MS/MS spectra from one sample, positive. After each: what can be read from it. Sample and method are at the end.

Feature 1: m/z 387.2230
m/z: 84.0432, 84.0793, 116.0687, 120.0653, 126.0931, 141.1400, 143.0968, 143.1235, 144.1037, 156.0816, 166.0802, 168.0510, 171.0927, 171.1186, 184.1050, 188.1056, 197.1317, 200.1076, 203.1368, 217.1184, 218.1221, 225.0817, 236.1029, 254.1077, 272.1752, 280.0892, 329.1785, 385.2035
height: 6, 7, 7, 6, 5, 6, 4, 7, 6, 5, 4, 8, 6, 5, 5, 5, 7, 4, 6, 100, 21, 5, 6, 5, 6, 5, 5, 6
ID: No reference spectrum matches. Formula: undetermined. Low-mass fragments fit 120.0653 C4H10NO3+, 84.0432 C4H6NO+. RT 41 s.

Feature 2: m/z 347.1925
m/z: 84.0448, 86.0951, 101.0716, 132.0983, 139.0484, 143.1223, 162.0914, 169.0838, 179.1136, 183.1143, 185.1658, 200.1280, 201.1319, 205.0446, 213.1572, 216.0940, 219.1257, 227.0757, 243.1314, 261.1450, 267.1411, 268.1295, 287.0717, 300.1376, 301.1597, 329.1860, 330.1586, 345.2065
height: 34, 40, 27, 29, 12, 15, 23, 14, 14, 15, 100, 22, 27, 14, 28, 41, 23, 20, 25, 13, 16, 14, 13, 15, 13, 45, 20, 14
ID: Tentative composition C14H27N4O6+. The call may need more than this one scan. RT 43 s.

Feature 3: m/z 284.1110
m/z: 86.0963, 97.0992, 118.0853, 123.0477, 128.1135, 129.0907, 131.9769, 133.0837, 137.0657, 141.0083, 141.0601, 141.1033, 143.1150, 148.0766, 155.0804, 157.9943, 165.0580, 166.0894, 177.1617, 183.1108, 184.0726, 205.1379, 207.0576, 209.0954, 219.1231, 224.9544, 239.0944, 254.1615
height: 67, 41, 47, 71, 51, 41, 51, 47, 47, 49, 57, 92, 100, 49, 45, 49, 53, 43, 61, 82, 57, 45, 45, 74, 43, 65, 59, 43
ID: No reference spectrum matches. Formula: undetermined. Low-mass fragments fit 129.0907 C7H13O2+, 118.0853 C5H12NO2+, 86.0963 C5H12N+. RT 59 s.

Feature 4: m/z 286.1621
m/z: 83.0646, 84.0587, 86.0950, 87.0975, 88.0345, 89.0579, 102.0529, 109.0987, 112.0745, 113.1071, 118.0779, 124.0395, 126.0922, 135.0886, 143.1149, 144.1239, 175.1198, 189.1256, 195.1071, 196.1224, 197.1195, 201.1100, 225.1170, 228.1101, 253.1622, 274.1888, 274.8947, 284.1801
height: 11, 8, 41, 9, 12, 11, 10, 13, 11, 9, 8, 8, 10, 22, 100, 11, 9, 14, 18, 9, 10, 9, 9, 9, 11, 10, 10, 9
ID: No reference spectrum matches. Formula: undetermined. Low-mass fragments fit 113.1071 C6H13N2+. RT 66 s.

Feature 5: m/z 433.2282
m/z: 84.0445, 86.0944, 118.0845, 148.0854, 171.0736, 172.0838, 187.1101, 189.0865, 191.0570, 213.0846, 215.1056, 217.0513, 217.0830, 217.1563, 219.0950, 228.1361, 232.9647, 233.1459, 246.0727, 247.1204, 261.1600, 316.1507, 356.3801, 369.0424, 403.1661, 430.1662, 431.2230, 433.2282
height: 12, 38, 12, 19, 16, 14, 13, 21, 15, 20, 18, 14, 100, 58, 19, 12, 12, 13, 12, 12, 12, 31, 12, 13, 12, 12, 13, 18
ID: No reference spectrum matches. Formula: undetermined. Low-mass fragments fit 148.0854 C8H10N3+, 84.0445 C4H6NO+. RT 84 s.

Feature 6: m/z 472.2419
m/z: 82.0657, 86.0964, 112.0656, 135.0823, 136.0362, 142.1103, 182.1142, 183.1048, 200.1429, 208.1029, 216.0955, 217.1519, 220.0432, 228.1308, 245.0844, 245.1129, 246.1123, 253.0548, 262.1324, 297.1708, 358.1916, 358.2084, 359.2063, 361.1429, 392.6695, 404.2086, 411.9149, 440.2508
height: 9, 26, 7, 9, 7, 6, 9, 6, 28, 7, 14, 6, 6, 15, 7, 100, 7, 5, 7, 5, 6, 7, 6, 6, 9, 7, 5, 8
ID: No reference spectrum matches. Formula: undetermined. Low-mass fragments fit 86.0964 C5H12N+, 82.0657 C5H8N+. RT 98 s.

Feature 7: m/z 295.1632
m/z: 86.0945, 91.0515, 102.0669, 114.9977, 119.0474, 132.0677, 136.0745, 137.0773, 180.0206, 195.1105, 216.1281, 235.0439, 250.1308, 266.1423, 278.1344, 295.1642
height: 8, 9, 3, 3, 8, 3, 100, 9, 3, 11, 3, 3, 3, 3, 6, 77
ann: -, -, -, -, -, -, C8H10NO+, -, -, -, -, -, -, -, -, C15H23N2O4+ (precursor)
ID: [M+H]+ of C15H22N2O4; a weak lead is H-Tyr-Ile-OH, CCC(C)C(NC(=O)C(N)Cc1ccc(O)cc1)C(=O)O or something close to it. Likely class: Carboxylic acids and derivatives. This scan alone may not settle the call. RT 119 s.

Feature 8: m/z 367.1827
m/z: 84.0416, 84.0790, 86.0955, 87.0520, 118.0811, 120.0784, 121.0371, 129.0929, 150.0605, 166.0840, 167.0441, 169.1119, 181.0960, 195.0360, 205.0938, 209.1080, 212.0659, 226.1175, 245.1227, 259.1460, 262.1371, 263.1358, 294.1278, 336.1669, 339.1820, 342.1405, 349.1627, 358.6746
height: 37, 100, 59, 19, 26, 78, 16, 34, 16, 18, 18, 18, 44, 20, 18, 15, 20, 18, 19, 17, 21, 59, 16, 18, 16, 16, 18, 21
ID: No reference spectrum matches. Formula: undetermined. Low-mass fragments fit 86.0955 C5H12N+. RT 130 s.

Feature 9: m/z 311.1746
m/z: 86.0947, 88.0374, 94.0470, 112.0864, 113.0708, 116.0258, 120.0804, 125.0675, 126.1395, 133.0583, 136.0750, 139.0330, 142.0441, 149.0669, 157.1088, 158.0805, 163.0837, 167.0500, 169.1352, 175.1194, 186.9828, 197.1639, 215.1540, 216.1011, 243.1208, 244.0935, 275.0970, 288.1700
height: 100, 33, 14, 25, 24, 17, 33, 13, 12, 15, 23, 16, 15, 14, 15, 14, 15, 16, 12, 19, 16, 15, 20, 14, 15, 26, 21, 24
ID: Tentative composition C19H23N2O2+. This scan alone may not settle the call. Much of the strong signal is not assigned to this ion. RT 134 s.

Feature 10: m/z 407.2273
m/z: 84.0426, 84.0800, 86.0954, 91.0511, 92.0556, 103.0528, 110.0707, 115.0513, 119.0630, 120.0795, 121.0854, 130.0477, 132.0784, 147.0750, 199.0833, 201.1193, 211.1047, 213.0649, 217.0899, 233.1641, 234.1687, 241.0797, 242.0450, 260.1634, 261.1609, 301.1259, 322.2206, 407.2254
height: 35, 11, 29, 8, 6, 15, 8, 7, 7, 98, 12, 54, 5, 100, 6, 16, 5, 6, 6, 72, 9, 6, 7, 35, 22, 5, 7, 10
ann: -, C5H10N+, C5H12N+, -, -, C8H7+, C5H8N3+, -, -, C8H10N+, -, -, -, C5H11N2O3+, -, -, -, C12H9N2O2+, -, C14H21N2O+, -, C10H13N2O5+, -, C16H22NO2+, -, -, -, C20H31N4O5+ (precursor)
ID: [M+H]+ of C20H30N4O5; a weak lead is Phe-Leu-Gln, CC(C)CC(NC(=O)C(N)Cc1ccccc1)C(=O)NC(CCC(N)=O)C(=O)O or something close to it. Likely class: Polypeptides. RT 134 s.
Possible structures for C20H30N4O5 [M+H]+ (probability): Phe-Leu-Gln, CC(C)CC(NC(=O)C(N)Cc1ccccc1)C(=O)NC(CCC(N)=O)C(=O)O, p=0.41; Phe-Ile-Gln, CCC(C)C(NC(=O)C(N)Cc1ccccc1)C(=O)NC(CCC(N)=O)C(=O)O, p=0.08; something else, p=0.51

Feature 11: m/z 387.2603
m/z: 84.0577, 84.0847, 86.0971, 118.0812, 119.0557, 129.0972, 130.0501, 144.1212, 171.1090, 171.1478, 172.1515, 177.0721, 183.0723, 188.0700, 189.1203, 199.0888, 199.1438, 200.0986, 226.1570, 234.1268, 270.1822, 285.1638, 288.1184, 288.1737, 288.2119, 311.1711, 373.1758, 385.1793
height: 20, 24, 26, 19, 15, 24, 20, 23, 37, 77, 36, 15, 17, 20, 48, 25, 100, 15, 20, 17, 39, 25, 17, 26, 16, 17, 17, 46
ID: Tentative composition C18H35N4O5+. RT 136 s.

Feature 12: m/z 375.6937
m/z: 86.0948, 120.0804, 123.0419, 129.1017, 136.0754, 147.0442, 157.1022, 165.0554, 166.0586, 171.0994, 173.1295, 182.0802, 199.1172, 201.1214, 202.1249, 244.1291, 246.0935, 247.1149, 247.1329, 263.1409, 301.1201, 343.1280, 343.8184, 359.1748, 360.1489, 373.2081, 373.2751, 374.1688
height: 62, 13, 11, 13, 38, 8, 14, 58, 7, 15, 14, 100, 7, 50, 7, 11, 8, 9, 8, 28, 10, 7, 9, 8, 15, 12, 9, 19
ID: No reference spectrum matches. Formula: undetermined. Low-mass fragments fit 136.0754 C8H10NO+, 129.1017 C6H13N2O+, 120.0804 C8H10N+. RT 137 s.

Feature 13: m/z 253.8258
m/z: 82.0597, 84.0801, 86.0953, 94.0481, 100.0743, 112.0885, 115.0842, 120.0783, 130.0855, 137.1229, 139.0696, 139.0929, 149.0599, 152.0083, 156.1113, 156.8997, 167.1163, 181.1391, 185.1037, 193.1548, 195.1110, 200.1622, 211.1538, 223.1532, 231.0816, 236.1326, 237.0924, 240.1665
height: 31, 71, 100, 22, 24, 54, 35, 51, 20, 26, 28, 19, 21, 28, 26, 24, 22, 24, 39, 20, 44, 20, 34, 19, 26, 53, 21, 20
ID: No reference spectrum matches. Formula: undetermined. RT 140 s.

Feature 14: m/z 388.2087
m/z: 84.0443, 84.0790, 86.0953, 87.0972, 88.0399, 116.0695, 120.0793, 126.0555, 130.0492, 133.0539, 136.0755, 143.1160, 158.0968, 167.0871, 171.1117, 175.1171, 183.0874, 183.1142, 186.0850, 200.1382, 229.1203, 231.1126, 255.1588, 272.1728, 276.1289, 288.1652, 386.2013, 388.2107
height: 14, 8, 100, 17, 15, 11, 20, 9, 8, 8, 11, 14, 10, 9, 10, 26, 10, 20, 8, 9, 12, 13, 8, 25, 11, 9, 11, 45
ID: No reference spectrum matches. Formula: undetermined. Low-mass fragments fit 136.0755 C8H10NO+, 130.0492 C5H8NO3+, 120.0793 C8H10N+, 116.0695 C5H10NO2+, 86.0953 C5H12N+, 84.0443 C4H6NO+. RT 141 s.

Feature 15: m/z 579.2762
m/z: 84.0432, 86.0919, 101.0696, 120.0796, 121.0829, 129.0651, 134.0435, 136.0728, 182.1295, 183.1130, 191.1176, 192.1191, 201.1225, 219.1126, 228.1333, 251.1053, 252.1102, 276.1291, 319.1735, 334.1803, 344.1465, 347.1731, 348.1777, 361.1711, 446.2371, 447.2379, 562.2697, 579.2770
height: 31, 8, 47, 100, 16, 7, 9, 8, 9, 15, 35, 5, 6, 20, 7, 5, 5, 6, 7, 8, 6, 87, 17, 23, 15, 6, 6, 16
ann: C4H6NO+, -, C4H9N2O+, C8H10N+, -, C5H9N2O2+, C4H8NO4+, -, -, C9H15N2O2+, C11H15N2O+, -, C9H17N2O3+, C12H15N2O2+, C10H18N3O3+, C17H15O2+, -, C9H18N5O5+, -, C22H24NO2+, C19H22NO5+, C19H25NO5+•, -, C14H25N4O7+, -, -, -, C26H39N6O9+ (precursor)
ID: Tentative composition C26H39N6O9+. RT 142 s.

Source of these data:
Source: Homo sapiens
Mass spectrometer: maXis
Clinical group: healthy
Material: feces
Method: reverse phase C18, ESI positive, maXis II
Extract: methanol-water (1:1)
Title: twin study
